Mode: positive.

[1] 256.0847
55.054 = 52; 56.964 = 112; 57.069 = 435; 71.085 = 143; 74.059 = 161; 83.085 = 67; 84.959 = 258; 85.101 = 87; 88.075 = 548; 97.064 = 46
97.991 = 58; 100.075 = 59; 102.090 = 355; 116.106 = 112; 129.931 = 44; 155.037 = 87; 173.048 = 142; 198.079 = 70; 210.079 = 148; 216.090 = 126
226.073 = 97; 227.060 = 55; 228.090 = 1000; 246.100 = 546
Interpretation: Losses from the precursor: CO to 228.090, CH2O2 to 210.079. Small ions: 116.106 C6H14NO+, 102.090 C5H12NO+, 100.075 C5H10NO+, 88.075 C4H10NO+, 85.101 C6H13+, 83.085 C6H11+, 74.059 C3H8NO+, 71.085 C5H11+, 57.069 C4H9+, 55.054 C4H7+. Observed at 10.1 min.

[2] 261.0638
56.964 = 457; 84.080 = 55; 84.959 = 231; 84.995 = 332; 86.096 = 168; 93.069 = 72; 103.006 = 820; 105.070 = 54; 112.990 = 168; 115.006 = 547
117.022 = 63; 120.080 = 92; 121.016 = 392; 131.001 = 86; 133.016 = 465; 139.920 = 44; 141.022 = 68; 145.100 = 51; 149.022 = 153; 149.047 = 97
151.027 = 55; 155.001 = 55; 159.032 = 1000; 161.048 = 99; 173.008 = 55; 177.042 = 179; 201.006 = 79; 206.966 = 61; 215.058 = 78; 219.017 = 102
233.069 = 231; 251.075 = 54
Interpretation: Likely calcium adduct ion: CaC9H17O6+. Observed at 10.5 min.

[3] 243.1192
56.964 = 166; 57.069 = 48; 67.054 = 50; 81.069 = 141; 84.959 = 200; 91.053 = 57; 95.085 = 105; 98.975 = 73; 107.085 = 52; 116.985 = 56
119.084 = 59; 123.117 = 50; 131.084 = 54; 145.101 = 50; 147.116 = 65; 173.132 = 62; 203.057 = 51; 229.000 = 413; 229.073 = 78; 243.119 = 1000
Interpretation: Small ions: 131.084 C10H11+, 119.084 C9H11+, 107.085 C8H11+, 91.053 C7H7+, 81.069 C6H9+, 67.054 C5H7+, 57.069 C4H9+. Observed at 10.5 min.

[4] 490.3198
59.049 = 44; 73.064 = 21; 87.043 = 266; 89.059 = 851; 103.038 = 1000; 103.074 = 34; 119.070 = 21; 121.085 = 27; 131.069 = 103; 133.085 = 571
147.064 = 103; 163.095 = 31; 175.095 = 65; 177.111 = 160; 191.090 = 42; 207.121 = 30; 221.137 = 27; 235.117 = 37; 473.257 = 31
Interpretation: [M+NH4]+ of C21H44O11; best candidate, uncertain: COCCOCCOCCOCCOCCOCCOCCOCCOCCOCCO. Observed at 10.3 min.
Fragment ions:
  m/z 191.090 C8H15O5+
  m/z 177.111 C8H17O4+
  m/z 175.095 C8H15O4+
  m/z 147.064 C6H11O4+
  m/z 133.085 C6H13O3+
  m/z 131.069 C6H11O3+
  m/z 103.038 C4H7O3+
  m/z 89.059 C4H9O2+
  m/z 87.043 C4H7O2+
  m/z 59.049 C3H7O+
Ranked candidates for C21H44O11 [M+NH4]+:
  COCCOCCOCCOCCOCCOCCOCCOCCOCCOCCO 53%
  not listed 47%

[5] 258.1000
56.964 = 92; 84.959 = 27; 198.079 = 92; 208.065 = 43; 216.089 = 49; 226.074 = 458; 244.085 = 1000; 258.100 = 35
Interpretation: Losses from the precursor: CH4O to 226.074. Observed at 10.0 min.

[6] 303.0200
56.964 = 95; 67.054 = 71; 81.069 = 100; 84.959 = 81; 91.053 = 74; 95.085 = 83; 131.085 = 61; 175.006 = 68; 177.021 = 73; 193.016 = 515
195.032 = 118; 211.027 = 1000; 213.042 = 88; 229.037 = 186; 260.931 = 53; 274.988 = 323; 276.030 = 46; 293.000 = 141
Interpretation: Ranked ion formulas (unconfirmed): C9H11N4O4S2+, score 0.10. Losses from the precursor: C2H4 to 274.988. Small ions: 95.085 C7H11+, 91.053 C7H7+, 81.069 C6H9+, 67.054 C5H7+. Observed at 10.0 min.

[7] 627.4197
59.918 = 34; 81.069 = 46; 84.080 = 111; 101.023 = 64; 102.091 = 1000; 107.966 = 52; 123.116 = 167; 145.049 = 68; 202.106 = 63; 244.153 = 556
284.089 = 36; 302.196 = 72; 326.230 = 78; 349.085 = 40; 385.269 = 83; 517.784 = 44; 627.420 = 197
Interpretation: Small ions: 123.116 C9H15+, 102.091 C5H12NO+, 101.023 C4H5O3+, 84.080 C5H10N+. Observed at 10.1 min.

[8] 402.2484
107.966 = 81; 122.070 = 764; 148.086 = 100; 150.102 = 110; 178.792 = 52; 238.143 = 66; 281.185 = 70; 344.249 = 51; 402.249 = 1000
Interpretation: [M+H]+ of C21H31N5O3; best candidate, uncertain: 6-hydroxy buspirone, O=C1CC2(CCCC2)C(O)C(=O)N1CCCCN1CCN(c2ncccn2)CC1. Class: Diazinanes. Observed at 10.2 min.
Fragment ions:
  m/z 402.249 C21H32N5O3+ (precursor)
  m/z 281.185 C15H25N2O3+
  m/z 238.143 C13H20NO3+
  m/z 150.102 C8H12N3+
  m/z 148.086 C8H10N3+
  m/z 122.070 C6H8N3+
Ranked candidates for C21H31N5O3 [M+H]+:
  6-hydroxy buspirone, O=C1CC2(CCCC2)C(O)C(=O)N1CCCCN1CCN(c2ncccn2)CC1 63%
  O=C1CC2(CCC(O)C2)CC(=O)N1CCCCN1CCN(c2ncccn2)CC1 4%
  not listed 33%

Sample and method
Organism or sample type: Homo sapiens
MS platform: Orbitrap Fusion Lumos
Study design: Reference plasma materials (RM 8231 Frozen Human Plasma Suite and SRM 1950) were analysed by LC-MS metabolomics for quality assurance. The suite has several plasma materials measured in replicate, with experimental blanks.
Group: suite 2 material B
Material: plasma (NIST RM 8231 suite)
Extract: cold ethanol protein precipitation
Method: C18 HSS T3, positive mode
Dataset: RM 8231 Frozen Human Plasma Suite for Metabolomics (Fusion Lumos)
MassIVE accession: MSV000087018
